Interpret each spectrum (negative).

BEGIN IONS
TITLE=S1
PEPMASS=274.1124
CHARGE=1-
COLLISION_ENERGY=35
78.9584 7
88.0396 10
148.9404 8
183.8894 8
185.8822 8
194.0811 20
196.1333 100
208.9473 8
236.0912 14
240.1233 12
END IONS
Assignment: Best ion formula, uncertain: C12H20NO4S-. Confidence 0.55. Observed at 8.1 min.
Assigned peaks: 88.0396: C3H6NO2- loss of C9H14O2S; 194.0811: C10H12NO3- loss of C2H8OS; 196.1333: C11H18NO2- loss of CH2O2S; 240.1233: C12H18NO4- loss of H2S

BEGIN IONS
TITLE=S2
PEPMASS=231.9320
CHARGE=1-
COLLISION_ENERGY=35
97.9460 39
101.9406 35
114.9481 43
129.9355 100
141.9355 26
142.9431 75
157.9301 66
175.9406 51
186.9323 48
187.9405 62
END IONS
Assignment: Likely inorganic or metal-containing ion. Confidence 0.80. Observed at 8.0 min.

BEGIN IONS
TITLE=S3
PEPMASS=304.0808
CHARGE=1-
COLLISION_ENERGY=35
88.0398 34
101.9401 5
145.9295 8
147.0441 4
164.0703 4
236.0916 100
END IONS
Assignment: [M-H+HCOONa]- of C12H15NO4; a weak lead is N-lactoyl-phenylalanine, CC(O)C(=O)NC(Cc1ccccc1)C(=O)O or something close to it. Class: Carboxylic acids and derivatives. This ion alone may not settle the call. Confidence 0.66. Observed at 8.2 min.
Assigned peaks: 88.0398: C3H6NO2-; 147.0441: C9H7O2- loss of C4H8NNaO4; 236.0916: C12H14NO4- loss of CHNaO2

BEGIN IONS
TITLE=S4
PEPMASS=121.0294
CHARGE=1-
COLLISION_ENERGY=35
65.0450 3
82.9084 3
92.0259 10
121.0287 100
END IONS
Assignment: Ion C7H5O2-, likely [M-H]- of C7H6O2; structure open. Confidence 0.78. Observed at 8.2 min.
Assigned peaks: 92.0259: C6H4O-•; 121.0287: C7H5O2- (precursor)
Structure candidates for C7H6O2 [M-H]-, most likely first: 34% 4-hydroxybenzaldehyde, O=Cc1ccc(O)cc1; 9% 2-Hydroxybenzaldehyde, O=Cc1ccccc1O; 4% 3-Hydroxybenzaldehyde, O=Cc1cccc(O)c1; 53% something else

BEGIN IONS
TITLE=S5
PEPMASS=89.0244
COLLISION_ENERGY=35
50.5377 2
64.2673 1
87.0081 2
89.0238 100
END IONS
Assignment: The ion is C3H5O3-. This scan alone may not settle the call. Observed at 8.0 min.

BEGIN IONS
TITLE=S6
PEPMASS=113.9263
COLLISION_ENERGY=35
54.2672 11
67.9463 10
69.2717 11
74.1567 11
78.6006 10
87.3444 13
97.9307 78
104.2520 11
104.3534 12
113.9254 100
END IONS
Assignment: Likely inorganic or metal-containing ion. This scan alone may not settle the call. Confidence 0.78. Observed at 8.2 min.

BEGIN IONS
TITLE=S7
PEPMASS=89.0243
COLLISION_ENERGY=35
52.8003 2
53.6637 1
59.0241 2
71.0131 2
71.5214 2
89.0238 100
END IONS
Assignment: The ion is C3H5O3-. This scan alone may not settle the call. Observed at 8.1 min.

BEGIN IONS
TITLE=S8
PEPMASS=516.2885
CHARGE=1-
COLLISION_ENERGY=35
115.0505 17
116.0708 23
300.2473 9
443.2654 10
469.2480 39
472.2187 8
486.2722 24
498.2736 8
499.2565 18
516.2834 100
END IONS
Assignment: The ion is C22H39N6O8-. What was isolated is the M+1 isotope of that ion. Observed at 8.2 min.

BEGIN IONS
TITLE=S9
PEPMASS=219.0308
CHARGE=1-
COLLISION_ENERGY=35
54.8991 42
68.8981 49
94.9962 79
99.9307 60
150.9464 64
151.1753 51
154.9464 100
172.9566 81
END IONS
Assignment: Likely inorganic or metal-containing ion. Confidence 0.65. Observed at 8.1 min.

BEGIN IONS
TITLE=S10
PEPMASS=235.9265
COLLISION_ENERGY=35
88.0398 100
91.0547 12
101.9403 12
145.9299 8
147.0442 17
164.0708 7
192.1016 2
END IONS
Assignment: Likely inorganic or metal-containing ion. Confidence 0.80. The spectrum may be mixed. Observed at 8.2 min.

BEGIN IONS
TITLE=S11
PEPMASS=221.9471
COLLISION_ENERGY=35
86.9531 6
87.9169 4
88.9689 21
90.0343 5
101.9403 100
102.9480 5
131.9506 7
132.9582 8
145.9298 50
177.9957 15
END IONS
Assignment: Likely inorganic or metal-containing ion. Confidence 0.80. Observed at 8.1 min.

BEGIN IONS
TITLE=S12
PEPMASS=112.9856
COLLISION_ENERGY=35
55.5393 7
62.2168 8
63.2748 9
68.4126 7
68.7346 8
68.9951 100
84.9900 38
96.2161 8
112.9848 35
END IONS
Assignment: [M-H]- of C2HF3O2, probably Trifluoroacetic acid, O=C(O)C(F)(F)F. Confidence 0.81. Observed at 8.3 min.
Assigned peaks: 68.9951: CF3- loss of CO2; 84.9900: CF3O- loss of CO; 112.9848: C2F3O2- (precursor)
Structure candidates for C2HF3O2 [M-H]-, most likely first: 81% Trifluoroacetic acid, O=C(O)C(F)(F)F; 19% something else

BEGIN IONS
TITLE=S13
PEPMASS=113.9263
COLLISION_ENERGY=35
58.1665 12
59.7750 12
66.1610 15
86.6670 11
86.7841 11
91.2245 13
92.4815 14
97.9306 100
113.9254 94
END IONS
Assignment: Likely inorganic or metal-containing ion. This scan alone may not settle the call. Confidence 0.78. Observed at 8.2 min.

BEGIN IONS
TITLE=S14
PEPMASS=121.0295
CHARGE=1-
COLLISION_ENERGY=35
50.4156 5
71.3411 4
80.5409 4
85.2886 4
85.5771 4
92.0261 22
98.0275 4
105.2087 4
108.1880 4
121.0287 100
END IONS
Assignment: The ion is C7H5O2-. This scan alone may not settle the call. Observed at 8.1 min.

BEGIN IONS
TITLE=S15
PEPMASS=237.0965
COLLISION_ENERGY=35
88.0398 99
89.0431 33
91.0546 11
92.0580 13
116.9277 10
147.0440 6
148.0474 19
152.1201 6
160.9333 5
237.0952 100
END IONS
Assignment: [M-H]- of C12H15NO4; a weak lead is N-lactoyl-phenylalanine, CC(O)C(=O)NC(Cc1ccccc1)C(=O)O or something close to it. What was isolated is the M+1 isotope of that ion. Confidence 0.69. Observed at 8.2 min.

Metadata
Source: Homo sapiens
Instrument: Thermo Fusion Tribrid Orbitrap
Study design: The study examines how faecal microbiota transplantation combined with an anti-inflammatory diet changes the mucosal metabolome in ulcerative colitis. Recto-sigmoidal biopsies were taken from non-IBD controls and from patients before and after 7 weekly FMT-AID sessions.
Material: colon biopsy
Clinical group: non-IBD control
Treatment: none (non-IBD control)
Run details: factor: Control; chromatography: Reversed phase; ACQUITY UPLC CSH C18 (100 x 1 mm, 1.7 um)
Title: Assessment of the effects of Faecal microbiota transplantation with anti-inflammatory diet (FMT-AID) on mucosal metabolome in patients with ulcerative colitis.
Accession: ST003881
